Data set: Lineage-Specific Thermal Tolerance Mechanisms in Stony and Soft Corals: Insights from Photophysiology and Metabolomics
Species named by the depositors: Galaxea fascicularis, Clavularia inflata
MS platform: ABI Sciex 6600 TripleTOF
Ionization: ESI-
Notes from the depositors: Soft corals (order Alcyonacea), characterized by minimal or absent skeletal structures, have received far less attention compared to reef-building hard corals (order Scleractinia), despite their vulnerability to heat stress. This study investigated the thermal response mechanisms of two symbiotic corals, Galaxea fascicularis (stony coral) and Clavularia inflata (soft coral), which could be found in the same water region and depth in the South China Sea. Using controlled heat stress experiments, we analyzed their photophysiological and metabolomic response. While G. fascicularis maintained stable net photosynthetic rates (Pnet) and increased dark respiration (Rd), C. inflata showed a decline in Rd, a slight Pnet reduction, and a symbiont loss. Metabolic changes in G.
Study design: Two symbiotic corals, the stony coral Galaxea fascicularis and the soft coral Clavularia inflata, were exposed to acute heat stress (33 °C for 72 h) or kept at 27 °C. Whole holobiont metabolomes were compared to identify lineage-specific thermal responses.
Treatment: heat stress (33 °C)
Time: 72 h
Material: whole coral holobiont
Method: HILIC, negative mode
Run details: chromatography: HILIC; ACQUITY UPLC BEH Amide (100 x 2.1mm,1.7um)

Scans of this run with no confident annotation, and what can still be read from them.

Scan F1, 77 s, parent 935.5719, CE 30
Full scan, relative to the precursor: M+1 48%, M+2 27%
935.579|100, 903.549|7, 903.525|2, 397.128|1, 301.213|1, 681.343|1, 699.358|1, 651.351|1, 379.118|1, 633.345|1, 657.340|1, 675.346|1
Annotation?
Ion formula C48H89O13P2-; adduct and structure open. A better scan would help confirm this.
Peak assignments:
699.358 = C32H61O12P2-
903.549 = C47H85O12P2- (CH4O lost)
935.579 = C48H89O13P2- precursor
Structure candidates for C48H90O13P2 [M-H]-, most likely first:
CCCCCC=CCC=CCC=CCCCCC(=O)OCC(COP(=O)(O)OCC(O)COP(=O)(O)O)OC(=O)CCCCCCCCCCCCCCCCCCCCCCC: 0.18
CCCCCC=CCC=CCC=CCCCCC(=O)OC(COC(=O)CCCCCCCCCCCCCCCCCCCCCCC)COP(=O)(O)OCC(O)COP(=O)(O)O: 0.05
CCCCCC=CCC=CCC=CCCCCCCCCC(=O)OCC(COP(=O)(O)OCC(O)COP(=O)(O)O)OC(=O)CCCCCCCCCCCCCCCCCCC: 0.03
none of these: 0.74

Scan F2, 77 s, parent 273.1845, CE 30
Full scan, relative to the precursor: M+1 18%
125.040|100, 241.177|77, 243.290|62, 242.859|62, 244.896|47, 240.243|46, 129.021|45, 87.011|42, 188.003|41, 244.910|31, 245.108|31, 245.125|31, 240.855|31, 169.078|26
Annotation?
Best ion formula, uncertain: C18H25O2-. This ion alone may not settle the call. Much of the strong signal is not assigned to this ion.

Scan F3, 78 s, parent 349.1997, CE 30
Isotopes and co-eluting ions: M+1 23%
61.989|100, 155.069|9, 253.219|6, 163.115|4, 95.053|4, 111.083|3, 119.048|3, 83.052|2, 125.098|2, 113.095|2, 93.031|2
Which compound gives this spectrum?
Best ion formula, uncertain: C20H29O5-. A better scan would help confirm this. Much of the strong signal is not assigned to this ion.

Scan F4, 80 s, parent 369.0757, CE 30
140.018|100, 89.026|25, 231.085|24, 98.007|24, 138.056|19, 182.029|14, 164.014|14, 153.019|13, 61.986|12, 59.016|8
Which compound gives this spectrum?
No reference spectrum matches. Formula candidates: C15H17N2O7S-, score 0.61. Under C15H17N2O7S-: assigned ions: 153.019 C7H5O4-, 138.056 C7H8NO2-, 98.007 C4H4NS-, 89.026 C3H5O3-. The spectrum may be mixed.

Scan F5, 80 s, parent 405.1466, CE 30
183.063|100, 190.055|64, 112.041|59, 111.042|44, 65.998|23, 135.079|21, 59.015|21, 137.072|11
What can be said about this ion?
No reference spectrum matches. Formula candidates: C16H25N2O10-, score 0.17. Small ions: 59.015 C2H3O2-.

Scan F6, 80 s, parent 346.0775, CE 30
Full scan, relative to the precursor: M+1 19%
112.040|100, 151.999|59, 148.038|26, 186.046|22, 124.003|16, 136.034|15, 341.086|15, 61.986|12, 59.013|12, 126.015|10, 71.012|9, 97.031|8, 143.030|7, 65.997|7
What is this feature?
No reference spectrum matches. No confident formula. Small ions: 97.031 C5H5O2-, 59.013 C2H3O2-.

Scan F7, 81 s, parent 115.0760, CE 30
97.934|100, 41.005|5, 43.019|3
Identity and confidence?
Ion formula C6H11O2-; adduct and structure open. Much of the strong signal is not assigned to this ion. The spectrum may be mixed.

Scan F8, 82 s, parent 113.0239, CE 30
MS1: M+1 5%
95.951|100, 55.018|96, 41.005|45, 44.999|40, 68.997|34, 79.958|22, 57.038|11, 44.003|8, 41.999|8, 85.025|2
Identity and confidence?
Likely formula C5H6O3 ([M-H]-, ion C5H5O3-).
Peak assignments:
41.005 = C2HO- (C3H4O2 lost)
44.999 = CHO2- (C4H4O lost)
55.018 = C3H3O- (C2H2O2 lost)
68.997 = C3HO2- (C2H4O lost)
Structure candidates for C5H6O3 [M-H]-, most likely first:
CC1=C(O)C(=O)CO1: 0.24
2,3-dihydroxy-4-methylcyclobut-2-en-1-one, CC1C(=O)C(O)=C1O: 0.22
3-hydroxy-4-methyl-2H-furan-5-one, CC1=C(O)COC1=O: 0.06
O=C1C=CC(CO)O1: 0.03
none of these: 0.45

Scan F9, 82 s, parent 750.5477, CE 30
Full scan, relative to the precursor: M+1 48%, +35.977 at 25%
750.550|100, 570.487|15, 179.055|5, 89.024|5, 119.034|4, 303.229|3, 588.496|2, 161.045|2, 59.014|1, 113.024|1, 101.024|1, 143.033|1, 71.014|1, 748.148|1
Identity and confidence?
Best ion formula, uncertain: C43H76NO9-. This ion alone may not settle the call.
Peak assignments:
59.014 = C2H3O2-
71.014 = C3H3O2-
89.024 = C3H5O3-
101.024 = C4H5O3-
113.024 = C5H5O3-
119.034 = C4H7O4-
143.033 = C6H7O4-
161.045 = C6H9O5-
179.055 = C6H11O6-
303.229 = C20H31O2-
570.487 = C37H64NO3-
588.496 = C37H66NO4-
750.550 = C43H76NO9- precursor

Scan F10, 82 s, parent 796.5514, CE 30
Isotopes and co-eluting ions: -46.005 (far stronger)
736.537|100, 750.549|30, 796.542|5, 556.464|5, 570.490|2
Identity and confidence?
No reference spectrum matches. No confident formula. Precursor loses CH2O2 to 750.549, C2H4O2 to 736.537.

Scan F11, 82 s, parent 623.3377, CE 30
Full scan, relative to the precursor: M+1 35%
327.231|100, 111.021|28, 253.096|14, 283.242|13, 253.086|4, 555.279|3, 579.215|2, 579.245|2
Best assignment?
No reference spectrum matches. Formula candidates: C28H51N2O13-, score 0.08.

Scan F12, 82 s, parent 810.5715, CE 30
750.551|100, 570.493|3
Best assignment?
Likely formula C43H77NO9 ([M+CH3COO]-, ion C45H80NO11-).
Peak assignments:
750.551 = C43H76NO9- (C2H4O2 lost)

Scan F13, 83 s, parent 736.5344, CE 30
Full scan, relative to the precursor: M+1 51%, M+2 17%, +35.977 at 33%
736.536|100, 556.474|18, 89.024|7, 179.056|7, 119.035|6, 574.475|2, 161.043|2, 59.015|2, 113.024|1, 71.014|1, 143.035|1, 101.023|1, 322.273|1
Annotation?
Best ion formula, uncertain: C42H74NO9-.
Peak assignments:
59.015 = C2H3O2-
71.014 = C3H3O2-
89.024 = C3H5O3-
101.023 = C4H5O3-
113.024 = C5H5O3-
119.035 = C4H7O4-
143.035 = C6H7O4-
179.056 = C6H11O6-
322.273 = C20H36NO2-
556.474 = C36H62NO3-
736.536 = C42H74NO9- precursor

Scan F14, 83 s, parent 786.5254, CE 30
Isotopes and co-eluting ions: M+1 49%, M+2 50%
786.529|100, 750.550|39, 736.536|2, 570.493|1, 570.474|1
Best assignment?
Best ion formula, uncertain: C43H77ClNO9-.
Peak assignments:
750.550 = C43H76NO9- (HCl lost)
786.529 = C43H77ClNO9- precursor

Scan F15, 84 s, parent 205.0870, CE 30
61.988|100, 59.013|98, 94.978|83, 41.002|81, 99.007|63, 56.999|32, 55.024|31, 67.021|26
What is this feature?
Best ion formula, uncertain: C12H13O3-. This ion alone may not settle the call. The spectrum may be mixed.
Peak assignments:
41.002 = C2HO-
56.999 = C2HO2-
59.013 = C2H3O2-
67.021 = C4H3O-
99.007 = C4H3O3-

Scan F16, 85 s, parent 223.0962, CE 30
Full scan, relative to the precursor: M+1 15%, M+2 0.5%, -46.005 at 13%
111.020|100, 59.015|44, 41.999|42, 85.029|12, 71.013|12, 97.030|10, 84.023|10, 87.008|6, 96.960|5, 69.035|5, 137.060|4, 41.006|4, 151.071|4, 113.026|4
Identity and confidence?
Ion formula C12H15O4-; adduct and structure open. A better scan would help confirm this. Much of the strong signal is not assigned to this ion.

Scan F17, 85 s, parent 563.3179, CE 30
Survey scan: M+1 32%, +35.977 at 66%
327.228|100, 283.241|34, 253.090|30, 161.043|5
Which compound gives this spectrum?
Best ion formula, uncertain: C31H47O9-. A better scan would help confirm this. Much of the strong signal is not assigned to this ion.

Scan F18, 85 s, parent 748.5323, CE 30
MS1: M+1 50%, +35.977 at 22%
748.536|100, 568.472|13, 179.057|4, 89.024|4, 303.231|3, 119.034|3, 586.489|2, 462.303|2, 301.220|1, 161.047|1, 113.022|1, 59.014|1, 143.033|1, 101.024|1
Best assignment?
A weak lead: HexCer 37:5;O3, C43H75NO9, [M-H]-.
Peak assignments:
59.014 = C2H3O2-
89.024 = C3H5O3-
101.024 = C4H5O3-
113.022 = C5H5O3-
119.034 = C4H7O4-
179.057 = C6H11O6-
301.220 = C20H29O2-
303.231 = C20H31O2-
462.303 = C23H44NO8-
568.472 = C37H62NO3-
586.489 = C37H64NO4-
748.536 = C43H74NO9- precursor

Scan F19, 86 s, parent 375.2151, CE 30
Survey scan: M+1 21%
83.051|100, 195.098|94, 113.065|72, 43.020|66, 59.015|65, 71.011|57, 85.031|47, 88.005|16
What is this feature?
Best ion formula, uncertain: C22H31O5-.
Peak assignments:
43.020 = C2H3O-
59.015 = C2H3O2-
83.051 = C5H7O-
85.031 = C4H5O2-

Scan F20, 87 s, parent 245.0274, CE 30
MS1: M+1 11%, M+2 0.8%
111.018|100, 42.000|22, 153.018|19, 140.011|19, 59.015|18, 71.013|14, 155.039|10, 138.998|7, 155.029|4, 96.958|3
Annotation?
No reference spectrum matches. No confident formula. Small ions: 71.013 C3H3O2-, 59.015 C2H3O2-.

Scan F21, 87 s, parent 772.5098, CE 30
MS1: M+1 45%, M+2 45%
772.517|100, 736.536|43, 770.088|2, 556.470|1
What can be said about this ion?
Likely the lipid HexCer 36:4;O3 (C42H75NO9, [M+Cl]-). This ion alone may not settle the call.
Peak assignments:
736.536 = C42H74NO9- (HCl lost)
772.517 = C42H75ClNO9- precursor

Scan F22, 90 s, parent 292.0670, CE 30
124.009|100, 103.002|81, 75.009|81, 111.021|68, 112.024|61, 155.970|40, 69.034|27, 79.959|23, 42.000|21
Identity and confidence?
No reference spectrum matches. Formula candidates: C9H15N3O6P-, score 0.14. Small ions: 103.002 C3H3O4-, 75.009 C2H3O3-. The spectrum may be mixed.

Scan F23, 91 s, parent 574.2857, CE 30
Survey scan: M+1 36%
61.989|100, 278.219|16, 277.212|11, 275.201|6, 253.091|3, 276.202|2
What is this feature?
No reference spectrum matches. No confident formula.

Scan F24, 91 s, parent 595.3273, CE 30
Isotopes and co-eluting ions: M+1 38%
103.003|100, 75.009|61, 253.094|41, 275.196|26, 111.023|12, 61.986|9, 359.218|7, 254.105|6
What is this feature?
Best ion formula, uncertain: C28H52O11P-. This ion alone may not settle the call.
Peak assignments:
75.009 = C2H3O3-
103.003 = C3H3O4-
253.094 = C9H17O8-
359.218 = C15H36O7P-

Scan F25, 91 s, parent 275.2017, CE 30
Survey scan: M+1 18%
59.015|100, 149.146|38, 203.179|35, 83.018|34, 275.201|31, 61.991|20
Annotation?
Best ion formula, uncertain: C18H27O2-. A better scan would help confirm this.
Peak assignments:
59.015 = C2H3O2-
203.179 = C15H23- (C3H4O2 lost)
275.201 = C18H27O2- precursor

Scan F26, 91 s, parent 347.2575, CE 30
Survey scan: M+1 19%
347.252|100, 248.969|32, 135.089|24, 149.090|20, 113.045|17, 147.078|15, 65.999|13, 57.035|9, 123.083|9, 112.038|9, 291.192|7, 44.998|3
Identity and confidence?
Best ion formula, uncertain: C22H35O3-. A better scan would help confirm this.

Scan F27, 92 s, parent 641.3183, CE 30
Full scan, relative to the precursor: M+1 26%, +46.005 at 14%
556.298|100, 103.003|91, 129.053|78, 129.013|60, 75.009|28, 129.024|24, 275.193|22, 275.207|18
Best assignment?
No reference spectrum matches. No confident formula. Small ions: 103.003 C3H3O4-, 75.009 C2H3O3-.

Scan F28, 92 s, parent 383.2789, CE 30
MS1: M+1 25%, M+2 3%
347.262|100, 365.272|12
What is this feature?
Likely formula C22H40O5 ([M-H]-, ion C22H39O5-). Class: Fatty Acyls.
Peak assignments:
347.262 = C22H35O3- (2 H2O lost)
365.272 = C22H37O4- (H2O lost)
Structure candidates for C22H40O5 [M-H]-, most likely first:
CCCCC(C)(O)CC=CC1C(O)CC(=O)C1CCCCCCC(O)CO: 0.06
CCCCC(C)CC(O)CCC1C(O)CC(=O)C1CCCCCCC(=O)O (in silico): 0.05
none of these: 0.89

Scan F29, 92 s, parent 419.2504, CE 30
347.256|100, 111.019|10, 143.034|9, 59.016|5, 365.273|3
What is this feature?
Likely formula C22H40O5 ([M+Cl]-, ion C22H40ClO5-). This ion alone may not settle the call.
Peak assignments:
143.034 = C6H7O4-
347.256 = C22H35O3- (H5ClO2 lost)
